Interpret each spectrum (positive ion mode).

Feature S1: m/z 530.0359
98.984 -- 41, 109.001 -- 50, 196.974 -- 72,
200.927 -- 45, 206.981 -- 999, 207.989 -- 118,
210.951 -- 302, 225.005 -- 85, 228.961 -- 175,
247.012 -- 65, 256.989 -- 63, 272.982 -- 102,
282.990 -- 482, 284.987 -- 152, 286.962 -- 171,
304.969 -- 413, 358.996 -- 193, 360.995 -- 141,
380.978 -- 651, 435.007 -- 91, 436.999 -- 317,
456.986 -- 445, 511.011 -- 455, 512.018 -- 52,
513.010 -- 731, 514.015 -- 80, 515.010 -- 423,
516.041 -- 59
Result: Mass differences fit NH3 to 513.010. Retention 5.4 min.

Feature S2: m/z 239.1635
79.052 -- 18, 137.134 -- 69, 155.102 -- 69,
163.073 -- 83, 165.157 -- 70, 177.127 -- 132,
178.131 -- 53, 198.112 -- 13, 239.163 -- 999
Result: Ion formula probably C14H23O3+. Retention 4.2 min.

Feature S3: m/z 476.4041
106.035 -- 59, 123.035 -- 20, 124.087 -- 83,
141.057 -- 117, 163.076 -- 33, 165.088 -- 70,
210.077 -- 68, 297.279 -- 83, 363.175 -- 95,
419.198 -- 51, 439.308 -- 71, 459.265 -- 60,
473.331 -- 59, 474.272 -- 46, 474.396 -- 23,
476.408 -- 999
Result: Ion formula probably C28H55NNaO3+. Another ion of the same compound would help confirm this. Retention 9.2 min.

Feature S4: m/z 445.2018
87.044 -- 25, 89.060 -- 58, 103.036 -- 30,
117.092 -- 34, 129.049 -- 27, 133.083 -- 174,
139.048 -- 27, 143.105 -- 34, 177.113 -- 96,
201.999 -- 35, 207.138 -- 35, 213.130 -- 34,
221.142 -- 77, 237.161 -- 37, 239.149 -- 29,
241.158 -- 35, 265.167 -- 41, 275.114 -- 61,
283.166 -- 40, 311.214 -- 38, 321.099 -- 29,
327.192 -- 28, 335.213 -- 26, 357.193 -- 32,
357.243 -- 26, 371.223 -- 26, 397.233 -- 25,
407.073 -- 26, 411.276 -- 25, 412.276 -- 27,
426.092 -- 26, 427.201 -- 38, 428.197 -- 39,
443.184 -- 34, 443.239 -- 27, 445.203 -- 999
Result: Small ions: 117.092 C6H13O2+, 89.060 C4H9O2+, 87.044 C4H7O2+. Retention 3.7 min.

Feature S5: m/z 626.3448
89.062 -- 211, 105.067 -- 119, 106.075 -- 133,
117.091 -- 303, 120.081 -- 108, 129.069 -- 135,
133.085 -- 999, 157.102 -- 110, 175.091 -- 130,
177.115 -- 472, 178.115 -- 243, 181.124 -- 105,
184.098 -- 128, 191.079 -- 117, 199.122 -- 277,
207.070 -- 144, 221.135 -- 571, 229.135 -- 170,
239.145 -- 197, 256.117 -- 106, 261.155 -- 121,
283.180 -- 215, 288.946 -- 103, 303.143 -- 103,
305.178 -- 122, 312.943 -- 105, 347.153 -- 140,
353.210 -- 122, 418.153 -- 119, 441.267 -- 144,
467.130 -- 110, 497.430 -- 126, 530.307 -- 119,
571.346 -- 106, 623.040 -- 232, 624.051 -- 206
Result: Small ions: 157.102 C12H13+, 129.069 C10H9+, 120.081 C8H10N+. Retention 3.6 min.

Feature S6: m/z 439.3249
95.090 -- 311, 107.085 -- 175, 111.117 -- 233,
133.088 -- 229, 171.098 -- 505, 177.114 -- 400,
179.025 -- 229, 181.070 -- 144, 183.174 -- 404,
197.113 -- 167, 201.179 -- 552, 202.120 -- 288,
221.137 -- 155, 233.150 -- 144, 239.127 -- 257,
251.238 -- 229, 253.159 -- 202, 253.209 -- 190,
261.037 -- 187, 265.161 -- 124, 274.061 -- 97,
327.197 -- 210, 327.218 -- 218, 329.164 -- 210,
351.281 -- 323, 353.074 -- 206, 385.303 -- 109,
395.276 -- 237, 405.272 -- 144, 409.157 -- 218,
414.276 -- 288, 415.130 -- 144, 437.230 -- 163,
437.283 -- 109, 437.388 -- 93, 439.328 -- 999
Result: Composition C22H47O8+; not identified further. This scan alone may not settle the call. Some main peaks are unassigned, so the spectrum may be mixed. Retention 5.3 min.

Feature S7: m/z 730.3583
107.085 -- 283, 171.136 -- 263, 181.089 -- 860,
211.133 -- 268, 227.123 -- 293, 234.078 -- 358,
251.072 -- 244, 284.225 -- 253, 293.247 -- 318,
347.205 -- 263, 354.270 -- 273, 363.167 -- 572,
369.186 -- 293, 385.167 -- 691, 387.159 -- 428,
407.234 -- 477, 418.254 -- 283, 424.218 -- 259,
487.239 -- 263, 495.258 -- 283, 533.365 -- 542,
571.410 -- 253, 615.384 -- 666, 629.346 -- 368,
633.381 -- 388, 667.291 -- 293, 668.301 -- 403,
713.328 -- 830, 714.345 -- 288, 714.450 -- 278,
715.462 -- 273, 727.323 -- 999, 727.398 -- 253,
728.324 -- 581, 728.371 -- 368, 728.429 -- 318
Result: Mass differences fit NH3 to 713.328. Small ions: 107.085 C8H11+. Retention 5.5 min.

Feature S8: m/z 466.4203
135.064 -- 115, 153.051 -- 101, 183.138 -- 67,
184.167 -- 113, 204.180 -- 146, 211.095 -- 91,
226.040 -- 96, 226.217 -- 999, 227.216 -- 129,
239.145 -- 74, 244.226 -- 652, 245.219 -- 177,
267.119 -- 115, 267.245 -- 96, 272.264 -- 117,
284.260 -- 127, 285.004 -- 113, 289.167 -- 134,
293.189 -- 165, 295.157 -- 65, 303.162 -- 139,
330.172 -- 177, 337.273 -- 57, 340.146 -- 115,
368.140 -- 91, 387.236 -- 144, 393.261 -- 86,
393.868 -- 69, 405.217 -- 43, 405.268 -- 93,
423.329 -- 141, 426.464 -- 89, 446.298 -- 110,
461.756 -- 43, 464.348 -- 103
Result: Ion formula probably C29H56NO3+. This scan alone may not settle the call. Some main peaks are unassigned, so the spectrum may be mixed. Retention 9.0 min.

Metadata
Species: Homo sapiens
MS platform: maXis
Preparation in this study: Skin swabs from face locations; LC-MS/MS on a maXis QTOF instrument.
Time: end of washout, week 4
Treatment: no cleanser (washout, water only)
Material: facial skin swab
Title: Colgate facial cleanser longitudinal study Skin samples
